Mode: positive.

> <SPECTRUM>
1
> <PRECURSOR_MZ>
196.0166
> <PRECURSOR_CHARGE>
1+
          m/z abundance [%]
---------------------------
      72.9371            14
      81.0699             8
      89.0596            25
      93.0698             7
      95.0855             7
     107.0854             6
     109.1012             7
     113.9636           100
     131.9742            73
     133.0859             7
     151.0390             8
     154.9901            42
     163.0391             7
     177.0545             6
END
Likely iron adduct ion: FeC6H10N3O+. Retention time: 332 s.

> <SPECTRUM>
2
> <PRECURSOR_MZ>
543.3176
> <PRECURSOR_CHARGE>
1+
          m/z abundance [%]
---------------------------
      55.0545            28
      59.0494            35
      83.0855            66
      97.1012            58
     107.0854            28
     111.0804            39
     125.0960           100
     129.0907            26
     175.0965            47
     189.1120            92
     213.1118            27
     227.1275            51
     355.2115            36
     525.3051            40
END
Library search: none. Formula candidates: C28H47O10+ (score 0.49, explains 100%); C29H43N4O6+ (score 0.36, explains 100%). By mass alone: 129.0907 C7H13O2+, 125.0960 C8H13O+, 111.0804 C7H11O+, 107.0854 C8H11+, 97.1012 C7H13+, 83.0855 C6H11+, 59.0494 C3H7O+, 55.0545 C4H7+. Retention time: 331 s.

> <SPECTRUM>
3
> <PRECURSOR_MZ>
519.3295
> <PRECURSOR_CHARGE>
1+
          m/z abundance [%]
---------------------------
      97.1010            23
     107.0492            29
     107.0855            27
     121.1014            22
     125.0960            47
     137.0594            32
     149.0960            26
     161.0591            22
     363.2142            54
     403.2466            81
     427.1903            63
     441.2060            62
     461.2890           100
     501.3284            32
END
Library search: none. Formula: undetermined. By mass alone: 149.0960 C10H13O+, 125.0960 C8H13O+, 121.1014 C9H13+, 107.0855 C8H11+, 107.0492 C7H7O+, 97.1010 C7H13+. Retention time: 331 s.

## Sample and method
Source given for the study: built environment
Instrument: Q Exactive
Method: C18 positive ESI Q Exactive Plus
Extract: 50% ethanol
Dataset: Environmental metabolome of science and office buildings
